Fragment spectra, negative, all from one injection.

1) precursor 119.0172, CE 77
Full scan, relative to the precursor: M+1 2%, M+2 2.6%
strong (>30%): 76.9702 [CHO2S- (loss of C3H6)] 119.0173 [precursor]
medium (5-30%): 59.9674 60.9754 [CHOS- (loss of C3H6O)] 101.0065 [C4H5OS- (loss of H2O)]
-> Ion formula probably C4H7O2S-. Class: Sulfonyls. Retention time: 709 s.

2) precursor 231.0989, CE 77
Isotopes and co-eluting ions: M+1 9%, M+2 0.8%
strong (>30%): 115.0880 [C5H11N2O-]
medium (5-30%): 61.9888 71.0141 [C3H3O2-] 88.0407 [C3H6NO2-] 115.0037 [C4H3O4-] 116.0724 [C5H10NO2-] 187.1086 [C8H15N2O3- (loss of CO2)] 213.0891 [C9H13N2O4- (loss of H2O)] 231.0991 [precursor]
weak (<5%): 55.0178 62.9255
-> [M-H]- of C9H16N2O5; a weak lead is H-val-asp-oh, CC(C)C(N)C(=O)NC(CC(=O)O)C(=O)O or something close to it. Class: Carboxylic acids and derivatives. Retention time: 706 s.
Structure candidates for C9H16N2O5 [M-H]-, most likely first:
H-val-asp-oh, CC(C)C(N)C(=O)NC(CC(=O)O)C(=O)O 0.65
something else 0.35

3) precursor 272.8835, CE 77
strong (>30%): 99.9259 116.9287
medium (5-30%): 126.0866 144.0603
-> Reads as inorganic or metal-containing ion. Retention time: 705 s.

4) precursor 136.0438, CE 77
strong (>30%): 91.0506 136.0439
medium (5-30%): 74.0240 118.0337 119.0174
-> Ion formula probably C4H10NO2S-. Retention time: 707 s.

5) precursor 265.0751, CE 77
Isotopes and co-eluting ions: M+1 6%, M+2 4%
strong (>30%): 59.0141 [C2H3O2-] 127.0234 [C6H7OS-]
medium (5-30%): 69.9186 117.1162 129.1145
-> Ion formula probably C10H17O6S-. A better scan would help confirm this. Retention time: 706 s.

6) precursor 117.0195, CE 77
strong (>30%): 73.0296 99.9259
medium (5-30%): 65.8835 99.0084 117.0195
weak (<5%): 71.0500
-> The ion is C4H5O4-. The spectrum may be mixed. Retention time: 707 s.

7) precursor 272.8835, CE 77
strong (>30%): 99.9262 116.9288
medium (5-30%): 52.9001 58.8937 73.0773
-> Reads as inorganic or metal-containing ion. A better scan would help confirm this. Retention time: 709 s.

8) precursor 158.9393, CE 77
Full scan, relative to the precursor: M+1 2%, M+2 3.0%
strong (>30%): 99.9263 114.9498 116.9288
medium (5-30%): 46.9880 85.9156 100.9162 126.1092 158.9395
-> Reads as metal adduct ion. Retention time: 704 s.

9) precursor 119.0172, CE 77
strong (>30%): 76.9701 [CHO2S- (loss of C3H6)] 119.0170 [precursor]
medium (5-30%): 59.9674 60.9753 [CHOS- (loss of C3H6O)] 83.1050 101.0066 [C4H5OS- (loss of H2O)]
weak (<5%): 77.9115 111.0750
-> Ion formula probably C4H7O2S-. Class: Sulfonyls. Retention time: 705 s.

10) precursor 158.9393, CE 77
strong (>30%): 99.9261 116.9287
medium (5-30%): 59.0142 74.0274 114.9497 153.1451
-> Reads as inorganic or metal-containing ion. Retention time: 708 s.

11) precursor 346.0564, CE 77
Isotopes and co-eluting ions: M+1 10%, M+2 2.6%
strong (>30%): 78.9592 [O3P- metaphosphate]
medium (5-30%): 96.9699 [H2O4P- dihydrogen phosphate] 134.0478 [C5H4N5- deprotonated adenine] 150.9809
-> Likely adenosine 5'-monophosphate, Nc1ncnc2c1ncn2C1OC(COP(=O)(O)O)C(O)C1O (C10H14N5O7P, [M-H]-). Class: Purine nucleotides. Retention time: 704 s.
Structure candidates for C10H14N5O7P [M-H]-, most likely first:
adenosine 5'-monophosphate, Nc1ncnc2c1ncn2C1OC(COP(=O)(O)O)C(O)C1O 0.86
something else 0.14

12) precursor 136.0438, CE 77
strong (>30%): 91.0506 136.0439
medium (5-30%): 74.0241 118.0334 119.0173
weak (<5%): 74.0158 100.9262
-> Ion formula probably C4H10NO2S-. Retention time: 704 s.

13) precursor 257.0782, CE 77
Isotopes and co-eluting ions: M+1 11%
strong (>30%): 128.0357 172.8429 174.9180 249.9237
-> The ion is C10H13N2O6-. Some main peaks are unassigned, so the spectrum may be mixed. Retention time: 709 s.

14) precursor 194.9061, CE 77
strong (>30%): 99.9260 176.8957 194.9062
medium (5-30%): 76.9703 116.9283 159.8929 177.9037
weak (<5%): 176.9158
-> Reads as inorganic or metal-containing ion. Retention time: 705 s.

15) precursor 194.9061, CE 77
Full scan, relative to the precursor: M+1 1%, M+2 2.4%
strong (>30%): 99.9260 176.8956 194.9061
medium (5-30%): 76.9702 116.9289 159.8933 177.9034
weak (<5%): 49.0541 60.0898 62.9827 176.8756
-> Reads as inorganic or metal-containing ion. Retention time: 709 s.

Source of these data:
Organism or sample type: Escherichia coli
MS platform: Thermo Orbitrap Exploris 240
Preparation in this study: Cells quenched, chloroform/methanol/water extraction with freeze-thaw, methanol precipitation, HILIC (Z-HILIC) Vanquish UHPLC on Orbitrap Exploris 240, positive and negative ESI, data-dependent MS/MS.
Strain: clinical isolate
Dose: 4x MIC
Time: 2 h
Material: bacterial cell pellet
Study: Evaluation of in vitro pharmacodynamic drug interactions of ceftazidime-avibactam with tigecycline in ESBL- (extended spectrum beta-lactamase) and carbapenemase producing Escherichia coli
